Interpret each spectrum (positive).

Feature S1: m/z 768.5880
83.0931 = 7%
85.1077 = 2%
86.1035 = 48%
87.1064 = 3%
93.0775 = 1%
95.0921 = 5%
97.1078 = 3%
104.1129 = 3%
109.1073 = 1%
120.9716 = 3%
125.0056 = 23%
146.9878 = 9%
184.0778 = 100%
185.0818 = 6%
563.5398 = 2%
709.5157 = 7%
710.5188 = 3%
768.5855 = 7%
Likely the lipid PC O-36:4 (C44H82NO7P, [M+H]+). Estimated probability 0.77. Retention time: 8.9 min.
Peak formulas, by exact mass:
184.0778 C12H10NO+
709.5157 C41H74O7P+ (C3H9N lost)
768.5855 C44H83NO7P+ precursor

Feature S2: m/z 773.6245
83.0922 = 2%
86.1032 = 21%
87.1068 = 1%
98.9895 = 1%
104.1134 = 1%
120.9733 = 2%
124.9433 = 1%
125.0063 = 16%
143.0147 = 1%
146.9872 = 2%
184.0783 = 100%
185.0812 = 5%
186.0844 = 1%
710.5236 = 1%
[M+H]+ of PC O-36:2, C44H86NO7P. The selected precursor is its M+1 isotope peak. Estimated probability 0.93. Retention time: 8.9 min.

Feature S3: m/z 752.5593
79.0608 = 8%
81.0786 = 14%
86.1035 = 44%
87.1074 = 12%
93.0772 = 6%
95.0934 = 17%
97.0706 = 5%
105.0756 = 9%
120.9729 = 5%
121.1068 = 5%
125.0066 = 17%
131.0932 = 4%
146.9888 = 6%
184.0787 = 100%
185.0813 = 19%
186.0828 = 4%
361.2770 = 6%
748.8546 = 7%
Best ion formula, uncertain: C43H79NO7P+. Some main peaks are unassigned, so the spectrum may be mixed. Retention time: 9.0 min.

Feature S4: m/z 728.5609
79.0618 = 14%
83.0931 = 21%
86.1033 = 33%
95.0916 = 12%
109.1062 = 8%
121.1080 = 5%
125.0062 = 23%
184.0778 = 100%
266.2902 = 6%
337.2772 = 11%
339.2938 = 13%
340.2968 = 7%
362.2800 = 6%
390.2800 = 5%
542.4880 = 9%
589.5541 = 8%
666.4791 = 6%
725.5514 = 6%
Best ion formula, uncertain: C41H79NO7P+. Retention time: 9.0 min.
Peak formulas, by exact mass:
184.0778 C12H10NO+
337.2772 C21H37O3+

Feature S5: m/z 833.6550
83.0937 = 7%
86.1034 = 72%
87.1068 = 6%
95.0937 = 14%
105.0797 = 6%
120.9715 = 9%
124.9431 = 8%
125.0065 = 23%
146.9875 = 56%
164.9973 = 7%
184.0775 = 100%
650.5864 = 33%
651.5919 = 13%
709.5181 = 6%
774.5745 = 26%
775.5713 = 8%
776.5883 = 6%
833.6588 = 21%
Best ion formula, uncertain: C47H91N2NaO6P+. Estimated probability 0.54. Retention time: 9.0 min.
Peak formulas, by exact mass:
184.0775 C12H10NO+
774.5745 C44H82NNaO6P+ (C3H9N lost)
775.5713 C43H81N2NaO6P+ (C4H10 lost)
833.6588 C47H91N2NaO6P+ precursor

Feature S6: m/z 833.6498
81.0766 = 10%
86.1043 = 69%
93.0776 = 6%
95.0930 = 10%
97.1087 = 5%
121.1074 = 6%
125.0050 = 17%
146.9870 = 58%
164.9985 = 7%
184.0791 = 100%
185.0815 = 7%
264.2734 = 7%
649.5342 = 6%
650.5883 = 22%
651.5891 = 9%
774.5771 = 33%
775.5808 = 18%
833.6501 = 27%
Best ion formula, uncertain: C47H91N2NaO6P+. Retention time: 9.0 min.

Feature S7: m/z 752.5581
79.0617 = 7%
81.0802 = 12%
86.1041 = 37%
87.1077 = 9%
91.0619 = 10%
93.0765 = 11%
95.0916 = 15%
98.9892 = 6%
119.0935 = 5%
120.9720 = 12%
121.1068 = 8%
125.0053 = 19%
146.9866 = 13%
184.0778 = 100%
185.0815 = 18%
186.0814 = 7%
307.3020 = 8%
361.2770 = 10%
Ion C43H79NO7P+, likely [M+H]+ of C43H78NO7P; structure open. Class: Glycerophospholipids. Estimated probability 0.83. Retention time: 9.0 min.
Peak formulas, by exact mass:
184.0778 C12H10NO+
307.3020 C21H39O+
361.2770 C23H37O3+

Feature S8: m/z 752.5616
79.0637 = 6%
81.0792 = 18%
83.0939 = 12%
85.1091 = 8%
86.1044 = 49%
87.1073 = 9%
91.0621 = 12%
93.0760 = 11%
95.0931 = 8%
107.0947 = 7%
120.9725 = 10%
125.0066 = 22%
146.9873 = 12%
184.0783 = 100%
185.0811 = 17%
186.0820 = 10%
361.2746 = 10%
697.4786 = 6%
Ion C43H79NO7P+, likely [M+H]+ of C43H78NO7P; structure open. Class: Glycerophospholipids. Estimated probability 0.75. Retention time: 9.0 min.
Peak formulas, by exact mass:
184.0783 C12H10NO+
361.2746 C23H37O3+

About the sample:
Source: Mus musculus
Acquired on: impact
Preparation in this study: Tissue homogenized in 50% methanol (aqueous) then 3:1 dichloromethane:methanol (organic); UHPLC C8 column, water/acetonitrile with 0.1% formic acid; Bruker Maxis Impact HD QTOF, positive mode, data-dependent MS/MS.
Sample: material: ear tissue, lesion site or matched center; treatment: Leishmania major infection; time: 8 weeks post-infection; extract: organic (dichloromethane:methanol 3:1)
Data set: Leishmania major ear infection Apr 2017
